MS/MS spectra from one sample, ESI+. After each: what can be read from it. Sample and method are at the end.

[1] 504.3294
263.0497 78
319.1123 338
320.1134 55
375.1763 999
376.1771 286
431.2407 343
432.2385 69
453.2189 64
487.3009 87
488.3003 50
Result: Tentative formulas, best first: C27H47NNaO6+ (score 0.13, explains 76%). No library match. It comes off at 457 s.

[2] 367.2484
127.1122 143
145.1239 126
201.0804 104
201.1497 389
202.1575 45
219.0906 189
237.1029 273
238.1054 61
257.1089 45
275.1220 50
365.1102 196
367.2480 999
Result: Tentative composition C19H36NaO5+. It comes off at 463 s.

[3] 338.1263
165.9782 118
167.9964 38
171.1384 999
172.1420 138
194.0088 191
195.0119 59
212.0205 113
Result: Ion C17H24NO2S2+, likely [M+H]+ of C17H23NO2S2; structure open. It comes off at 482 s.
Possible structures for C17H23NO2S2 [M+H]+ (probability): 0.23 CCCCCCCC(=O)OCCSc1nc2ccccc2s1 (in silico); 0.77 none of these
Peaks: 212.0205 C9H10NOS2+; 194.0088 C9H8NS2+; 171.1384 C10H19O2+; 165.9782 C7H4NS2+

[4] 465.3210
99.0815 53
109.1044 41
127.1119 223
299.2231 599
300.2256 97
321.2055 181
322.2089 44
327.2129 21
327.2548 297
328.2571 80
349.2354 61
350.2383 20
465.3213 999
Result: Tentative composition C25H46NaO6+. It comes off at 562 s.
Peaks: 465.3213 C25H46NaO6+ precursor; 349.2354 C19H34NaO4+; 327.2548 C19H35O4+; 321.2055 C17H30NaO4+; 299.2231 C17H31O4+; 127.1119 C8H15O+; 99.0815 C6H11O+

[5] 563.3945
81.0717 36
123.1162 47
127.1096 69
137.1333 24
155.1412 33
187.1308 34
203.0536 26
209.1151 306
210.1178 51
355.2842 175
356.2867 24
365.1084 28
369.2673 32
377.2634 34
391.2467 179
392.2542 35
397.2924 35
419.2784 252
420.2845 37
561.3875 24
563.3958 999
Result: Tentative composition C31H56NaO7+. It comes off at 567 s.
Peaks: 563.3958 C31H56NaO7+ precursor; 419.2784 C23H40NaO5+; 391.2467 C21H36NaO5+; 377.2634 C21H38NaO4+; 187.1308 C10H19O3+; 155.1412 C10H19O+; 137.1333 C10H17+; 123.1162 C9H15+

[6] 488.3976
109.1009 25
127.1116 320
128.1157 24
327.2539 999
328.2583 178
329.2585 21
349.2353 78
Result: Tentative composition C27H54NO6+. It comes off at 589 s.
Peaks: 327.2539 C19H35O4+; 127.1116 C8H15O+

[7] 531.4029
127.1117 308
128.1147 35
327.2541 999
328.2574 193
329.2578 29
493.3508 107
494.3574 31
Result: Tentative formulas, best first: C33H55O5+ (score 0.29, explains 63%). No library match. It comes off at 589 s.

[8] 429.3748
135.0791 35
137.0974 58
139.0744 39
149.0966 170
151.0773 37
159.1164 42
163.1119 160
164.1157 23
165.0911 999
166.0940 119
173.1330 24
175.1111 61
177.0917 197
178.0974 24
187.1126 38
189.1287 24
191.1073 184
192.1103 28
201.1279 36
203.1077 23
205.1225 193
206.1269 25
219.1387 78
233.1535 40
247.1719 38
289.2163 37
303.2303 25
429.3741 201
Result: Ion formula C29H49O2+; adduct and structure open. A better scan would help confirm this. It comes off at 610 s.
Possible structures for C29H48O2 [M+H]+ (probability): 0.30 C=C(C)CCCC(C)CCCC(C)CCCC1(C)CCc2c(C)c(O)c(C)c(C)c2O1; 0.03 C=C(C)C(CCC(C)CCCC(C)C)CCC1(C)CCc2c(C)c(O)c(C)c(C)c2O1; 0.67 none of these
Peaks: 429.3741 C29H49O2+ precursor; 233.1535 C15H21O2+; 219.1387 C14H19O2+; 205.1225 C13H17O2+; 191.1073 C12H15O2+; 177.0917 C11H13O2+; 175.1111 C12H15O+; 165.0911 C10H13O2+; 163.1119 C11H15O+; 159.1164 C12H15+; 149.0966 C10H13O+

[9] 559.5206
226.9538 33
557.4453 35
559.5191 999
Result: Ion formula C34H68N2NaO2+; adduct and structure open. Another ion of the same compound would help confirm this. It comes off at 685 s.

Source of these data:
Sample origin: Homo sapiens
Acquired on: maXis
Preparation in this study: Milk extracted with ethanol; C18 reversed-phase UPLC on a Bruker maXis Impact, positive mode LC-MS/MS.
Study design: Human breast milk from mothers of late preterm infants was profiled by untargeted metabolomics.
Clinical group: healthy
Material: breast milk
Method: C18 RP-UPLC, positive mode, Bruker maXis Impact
Extract: ethanol
